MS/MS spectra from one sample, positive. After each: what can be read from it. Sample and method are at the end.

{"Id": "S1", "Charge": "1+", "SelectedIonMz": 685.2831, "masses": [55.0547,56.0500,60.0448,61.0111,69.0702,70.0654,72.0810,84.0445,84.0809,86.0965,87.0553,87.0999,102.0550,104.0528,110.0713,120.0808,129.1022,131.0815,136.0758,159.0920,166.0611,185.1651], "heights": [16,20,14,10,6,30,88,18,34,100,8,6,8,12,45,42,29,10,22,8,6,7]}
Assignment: Low-mass fragments fit 159.0920 C10H11N2+, 136.0758 C8H10NO+, 131.0815 C5H11N2O2+, 129.1022 C6H13N2O+, 120.0808 C8H10N+, 110.0713 C5H8N3+, 102.0550 C4H8NO2+, 87.0553 C3H7N2O+, 86.0965 C5H12N+, 84.0809 C5H10N+, 84.0445 C4H6NO+, 72.0810 C4H10N+, 70.0654 C4H8N+, 69.0702 C5H9+, 60.0448 C2H6NO+, 56.0500 C3H6N+, 55.0547 C4H7+. Possible markers: 136.0758 (tyrosine immonium), 120.0808 (phenylalanine immonium), 110.0713 (histidine immonium). Retention time: 4.6 min.

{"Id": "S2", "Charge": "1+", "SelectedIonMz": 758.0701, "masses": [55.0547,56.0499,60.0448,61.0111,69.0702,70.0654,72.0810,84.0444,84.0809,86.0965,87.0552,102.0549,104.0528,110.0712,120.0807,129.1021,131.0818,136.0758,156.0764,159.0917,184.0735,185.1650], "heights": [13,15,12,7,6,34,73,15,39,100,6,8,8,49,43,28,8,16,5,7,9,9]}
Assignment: Low-mass fragments fit 159.0917 C10H11N2+, 156.0764 C6H10N3O2+, 136.0758 C8H10NO+, 131.0818 C5H11N2O2+, 129.1021 C6H13N2O+, 120.0807 C8H10N+, 110.0712 C5H8N3+, 102.0549 C4H8NO2+, 87.0552 C3H7N2O+, 86.0965 C5H12N+, 84.0809 C5H10N+, 84.0444 C4H6NO+, 72.0810 C4H10N+, 70.0654 C4H8N+, 69.0702 C5H9+, 60.0448 C2H6NO+, 56.0499 C3H6N+, 55.0547 C4H7+. Possible markers: 136.0758 (tyrosine immonium), 120.0807 (phenylalanine immonium), 110.0712 (histidine immonium). Retention time: 4.6 min.

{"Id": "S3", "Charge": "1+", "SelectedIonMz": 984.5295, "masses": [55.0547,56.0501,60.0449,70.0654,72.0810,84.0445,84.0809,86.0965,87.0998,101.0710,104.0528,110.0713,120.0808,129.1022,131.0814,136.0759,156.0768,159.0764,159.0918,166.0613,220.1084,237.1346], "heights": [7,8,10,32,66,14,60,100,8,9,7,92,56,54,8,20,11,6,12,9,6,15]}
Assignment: Low-mass fragments fit 159.0918 C10H11N2+, 159.0764 C6H11N2O3+, 156.0768 C6H10N3O2+, 136.0759 C8H10NO+, 131.0814 C5H11N2O2+, 129.1022 C6H13N2O+, 120.0808 C8H10N+, 110.0713 C5H8N3+, 101.0710 C4H9N2O+, 86.0965 C5H12N+, 84.0809 C5H10N+, 84.0445 C4H6NO+, 72.0810 C4H10N+, 70.0654 C4H8N+, 60.0449 C2H6NO+, 56.0501 C3H6N+, 55.0547 C4H7+. Possible markers: 136.0759 (tyrosine immonium), 120.0808 (phenylalanine immonium), 110.0713 (histidine immonium). Retention time: 4.6 min.

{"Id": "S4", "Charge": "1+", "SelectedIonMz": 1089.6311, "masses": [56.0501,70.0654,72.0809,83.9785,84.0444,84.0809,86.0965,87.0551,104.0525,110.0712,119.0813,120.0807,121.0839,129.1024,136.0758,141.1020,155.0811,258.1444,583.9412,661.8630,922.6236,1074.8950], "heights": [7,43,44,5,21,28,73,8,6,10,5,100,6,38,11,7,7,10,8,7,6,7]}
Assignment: Low-mass fragments fit 141.1020 C7H13N2O+, 136.0758 C8H10NO+, 129.1024 C6H13N2O+, 120.0807 C8H10N+, 119.0813 C4H11N2O2+, 110.0712 C5H8N3+, 87.0551 C3H7N2O+, 86.0965 C5H12N+, 84.0809 C5H10N+, 84.0444 C4H6NO+, 72.0809 C4H10N+, 70.0654 C4H8N+, 56.0501 C3H6N+. Possible markers: 120.0807 (phenylalanine immonium), 86.0965 (leucine or isoleucine immonium), 84.0809 (lysine or pipecolate immonium). Retention time: 5.0 min.

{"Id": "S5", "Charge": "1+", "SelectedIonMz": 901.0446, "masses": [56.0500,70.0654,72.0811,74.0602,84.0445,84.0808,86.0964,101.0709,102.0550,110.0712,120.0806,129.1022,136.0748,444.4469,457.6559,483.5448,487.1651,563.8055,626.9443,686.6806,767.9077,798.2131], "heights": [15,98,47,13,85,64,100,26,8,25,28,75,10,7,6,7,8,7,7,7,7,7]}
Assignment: Low-mass fragments fit 129.1022 C6H13N2O+, 120.0806 C8H10N+, 110.0712 C5H8N3+, 102.0550 C4H8NO2+, 101.0709 C4H9N2O+, 86.0964 C5H12N+, 84.0808 C5H10N+, 84.0445 C4H6NO+, 74.0602 C3H8NO+, 72.0811 C4H10N+, 70.0654 C4H8N+, 56.0500 C3H6N+. Possible markers: 120.0806 (phenylalanine immonium), 110.0712 (histidine immonium), 86.0964 (leucine or isoleucine immonium). Retention time: 5.6 min.

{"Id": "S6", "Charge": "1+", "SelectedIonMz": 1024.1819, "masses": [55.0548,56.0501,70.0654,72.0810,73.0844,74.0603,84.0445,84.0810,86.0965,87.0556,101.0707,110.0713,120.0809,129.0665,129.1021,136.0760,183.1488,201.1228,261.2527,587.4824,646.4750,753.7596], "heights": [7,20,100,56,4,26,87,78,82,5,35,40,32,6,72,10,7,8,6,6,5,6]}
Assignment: Low-mass fragments fit 136.0760 C8H10NO+, 129.1021 C6H13N2O+, 120.0809 C8H10N+, 110.0713 C5H8N3+, 101.0707 C4H9N2O+, 87.0556 C3H7N2O+, 86.0965 C5H12N+, 84.0810 C5H10N+, 84.0445 C4H6NO+, 74.0603 C3H8NO+, 72.0810 C4H10N+, 70.0654 C4H8N+, 56.0501 C3H6N+, 55.0548 C4H7+. Possible markers: 120.0809 (phenylalanine immonium), 110.0713 (histidine immonium), 86.0965 (leucine or isoleucine immonium). Retention time: 5.6 min.

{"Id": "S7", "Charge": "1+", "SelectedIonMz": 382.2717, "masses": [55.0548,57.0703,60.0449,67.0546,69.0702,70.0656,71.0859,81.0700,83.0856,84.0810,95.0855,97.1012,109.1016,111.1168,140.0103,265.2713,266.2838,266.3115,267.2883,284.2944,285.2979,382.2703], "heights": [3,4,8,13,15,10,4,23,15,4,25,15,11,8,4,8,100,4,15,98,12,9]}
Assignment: Lipid SPBP 18:0;O2 (C18H40NO5P, [M+H]+); chains and positions are not fixed. Estimated probability 0.92. Retention time: 5.7 min.
Assigned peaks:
57.0703: C4H9+
60.0449: C2H6NO+
67.0546: C5H7+
69.0702: C5H9+
70.0656: C4H8N+
71.0859: C5H11+
81.0700: C6H9+
83.0856: C6H11+
95.0855: C7H11+
97.1012: C7H13+
109.1016: C8H13+
111.1168: C8H15+
284.2944: C18H38NO+ loss of H3PO4
382.2703: precursor

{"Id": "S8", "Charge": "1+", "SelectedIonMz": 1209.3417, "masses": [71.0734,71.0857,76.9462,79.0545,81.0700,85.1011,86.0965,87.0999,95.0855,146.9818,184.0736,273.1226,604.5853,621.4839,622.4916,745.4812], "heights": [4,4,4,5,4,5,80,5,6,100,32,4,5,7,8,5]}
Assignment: Low-mass fragments fit 95.0855 C7H11+, 86.0965 C5H12N+. Retention time: 7.9 min.
